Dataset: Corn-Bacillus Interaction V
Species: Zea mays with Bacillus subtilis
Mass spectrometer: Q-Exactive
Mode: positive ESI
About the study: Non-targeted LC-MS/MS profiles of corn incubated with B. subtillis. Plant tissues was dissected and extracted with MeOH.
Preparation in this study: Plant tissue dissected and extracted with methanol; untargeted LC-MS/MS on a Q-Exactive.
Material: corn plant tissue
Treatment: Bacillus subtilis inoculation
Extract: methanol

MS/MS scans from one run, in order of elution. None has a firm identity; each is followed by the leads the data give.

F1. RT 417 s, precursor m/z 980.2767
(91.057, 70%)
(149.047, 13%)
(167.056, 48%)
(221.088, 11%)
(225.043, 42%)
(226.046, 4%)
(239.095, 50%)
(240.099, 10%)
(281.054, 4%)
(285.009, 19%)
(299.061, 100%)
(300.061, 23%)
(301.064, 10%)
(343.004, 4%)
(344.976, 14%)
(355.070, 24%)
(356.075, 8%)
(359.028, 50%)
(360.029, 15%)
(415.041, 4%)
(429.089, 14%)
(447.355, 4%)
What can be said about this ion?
Likely siloxane background ion. Confidence 0.95.

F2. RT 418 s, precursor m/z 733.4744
(81.070, 21%) C6H9+
(83.086, 4%) C6H11+
(93.070, 6%) C7H9+
(95.086, 15%) C7H11+
(107.087, 5%)
(109.101, 9%) C8H13+
(121.103, 5%)
(134.982, 100%) CH5NaO4P+
(156.966, 4%) C3H3NaO4P+
(158.966, 5%)
(184.073, 9%)
(226.952, 7%)
(453.236, 5%) C22H39NaO6P+
(599.504, 12%)
(600.506, 8%)
(601.517, 6%)
(603.530, 7%)
(604.537, 8%)
(621.486, 74%)
(622.490, 37%)
(623.499, 26%) C39H68NaO4+
(733.477, 38%) precursor
Annotation?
[M+Na]+ of C40H71O8P; a weak lead is CCCCCC=CCC=CCCCCCCCC(=O)OCC(COP(=O)(O)OC)OC(=O)CCCCCCCC=CCC=CCCCCC or something close to it. This scan alone may not settle the call. Confidence 0.56.
Ranked candidates for C40H71O8P [M+Na]+: CCCCCC=CCC=CCCCCCCCC(=O)OCC(COP(=O)(O)OC)OC(=O)CCCCCCCC=CCC=CCCCCC 0.56; CCC=CCC=CCC=CCCCCCCCCCC(=O)OC(COC(=O)CCCCCCCC=CCCCCCC)COP(=O)(O)OC 0.03; none of these 0.41

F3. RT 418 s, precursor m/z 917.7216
(79.055, 3%) C6H7+
(81.070, 14%) C6H9+
(83.086, 3%) C6H11+
(93.071, 3%) C7H9+
(95.086, 13%) C7H11+
(105.070, 2%) C8H9+
(106.053, 1%)
(107.087, 2%) C8H11+
(109.102, 3%) C8H13+
(121.102, 3%) C9H13+
(133.103, 2%)
(135.118, 3%)
(146.983, 3%)
(317.210, 22%)
(318.216, 2%)
(319.225, 19%) C18H32NaO3+
(370.048, 2%)
(635.468, 4%)
(637.482, 23%)
(638.496, 9%)
(917.721, 100%) precursor
Best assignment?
Tentative composition C57H98NaO7+.

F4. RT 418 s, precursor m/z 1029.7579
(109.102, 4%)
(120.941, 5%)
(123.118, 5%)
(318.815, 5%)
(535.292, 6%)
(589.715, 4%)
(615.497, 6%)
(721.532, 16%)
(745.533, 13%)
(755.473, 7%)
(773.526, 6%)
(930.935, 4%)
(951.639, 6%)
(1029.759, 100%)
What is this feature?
Tentative composition C59H106NaO12+. Another ion of the same compound would help confirm this.

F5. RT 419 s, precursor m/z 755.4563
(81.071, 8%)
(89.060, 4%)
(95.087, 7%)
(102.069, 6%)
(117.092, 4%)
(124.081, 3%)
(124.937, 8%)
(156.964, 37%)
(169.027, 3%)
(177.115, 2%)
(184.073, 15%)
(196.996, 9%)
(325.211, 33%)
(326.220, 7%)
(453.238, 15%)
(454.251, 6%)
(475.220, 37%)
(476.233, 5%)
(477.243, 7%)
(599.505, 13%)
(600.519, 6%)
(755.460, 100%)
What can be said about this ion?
Small ions: 95.087 C7H11+, 89.060 C4H9O2+, 81.071 C6H9+.
